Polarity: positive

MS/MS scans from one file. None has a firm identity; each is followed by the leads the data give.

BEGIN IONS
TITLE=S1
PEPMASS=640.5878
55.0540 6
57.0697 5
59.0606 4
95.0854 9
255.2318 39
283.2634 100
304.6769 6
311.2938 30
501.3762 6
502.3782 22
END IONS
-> Best ion formula, uncertain: C39H78NO5+.
Peak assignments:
55.0540: C4H7+
57.0697: C4H9+
95.0854: C7H11+
255.2318: C16H31O2+
283.2634: C18H35O2+
311.2938: C20H39O2+

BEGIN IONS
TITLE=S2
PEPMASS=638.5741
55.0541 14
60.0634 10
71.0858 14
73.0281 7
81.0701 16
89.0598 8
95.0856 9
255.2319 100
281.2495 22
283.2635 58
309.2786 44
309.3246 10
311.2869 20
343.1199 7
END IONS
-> Best ion formula, uncertain: C39H76NO5+.
Peak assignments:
55.0541: C4H7+
71.0858: C5H11+
73.0281: C3H5O2+
81.0701: C6H9+
95.0856: C7H11+
255.2319: C16H31O2+
283.2635: C18H35O2+
309.2786: C20H37O2+

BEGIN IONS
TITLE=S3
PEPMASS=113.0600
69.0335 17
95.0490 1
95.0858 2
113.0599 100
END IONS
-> Ion C6H9O2+, likely [M+H]+ of C6H8O2; structure open.
Candidates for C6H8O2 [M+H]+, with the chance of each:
hex-4-ene-2,3-dione, CC=CC(=O)C(C)=O (0.08)
1-hydroxyhexa-1,4-dien-3-one, CC=CC(=O)C=CO (0.03)
not listed (0.89)
Peak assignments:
69.0335: C4H5O+
95.0490: C6H7O+
113.0599: C6H9O2+ (precursor)

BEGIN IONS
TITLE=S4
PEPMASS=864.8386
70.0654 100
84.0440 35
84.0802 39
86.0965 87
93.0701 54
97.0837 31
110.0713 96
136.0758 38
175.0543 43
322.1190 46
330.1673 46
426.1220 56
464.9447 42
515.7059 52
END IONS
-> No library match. No formula scored well. Low-mass fragments fit 136.0758 C8H10NO+, 110.0713 C5H8N3+, 93.0701 C7H9+, 86.0965 C5H12N+, 84.0802 C5H10N+, 84.0440 C4H6NO+, 70.0654 C4H8N+. Possible markers: 136.0758 (tyrosine immonium), 110.0713 (histidine immonium), 86.0965 (leucine or isoleucine immonium).

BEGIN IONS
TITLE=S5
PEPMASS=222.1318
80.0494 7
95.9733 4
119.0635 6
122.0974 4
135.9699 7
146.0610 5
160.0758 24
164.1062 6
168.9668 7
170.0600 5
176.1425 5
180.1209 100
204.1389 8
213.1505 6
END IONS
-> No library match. No formula scored well. Mass differences fit C2H2O to 180.1209. Low-mass fragments fit 80.0494 C5H6N+.

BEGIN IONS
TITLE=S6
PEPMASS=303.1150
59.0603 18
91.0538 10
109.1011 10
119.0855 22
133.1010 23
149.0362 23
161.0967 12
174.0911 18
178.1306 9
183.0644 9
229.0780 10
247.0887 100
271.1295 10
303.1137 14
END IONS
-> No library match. Tentative formulas, best first: C18H20ClO2+ 0.22. Low-mass fragments fit 133.1010 C10H13+, 119.0855 C9H11+, 109.1011 C8H13+, 91.0538 C7H7+, 59.0603 C2H7N2+.

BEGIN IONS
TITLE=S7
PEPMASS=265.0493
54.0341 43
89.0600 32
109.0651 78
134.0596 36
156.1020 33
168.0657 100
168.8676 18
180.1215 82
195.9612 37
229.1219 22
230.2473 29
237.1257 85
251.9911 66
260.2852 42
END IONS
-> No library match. No formula scored well. Low-mass fragments fit 168.0657 C8H10NO3+, 109.0651 C7H9O+, 89.0600 C4H9O2+, 54.0341 C3H4N+. Possible markers: 89.0600 (polyethylene glycol unit).

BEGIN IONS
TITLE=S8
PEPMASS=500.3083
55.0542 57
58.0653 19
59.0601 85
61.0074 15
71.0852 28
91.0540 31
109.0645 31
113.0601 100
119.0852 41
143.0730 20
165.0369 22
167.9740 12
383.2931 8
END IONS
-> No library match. No formula scored well. Low-mass fragments fit 119.0852 C9H11+, 113.0601 C6H9O2+, 91.0540 C7H7+, 71.0852 C5H11+, 59.0601 C2H7N2+, 58.0653 C3H8N+, 55.0542 C4H7+. Possible markers: 91.0540 (benzyl or tropylium).
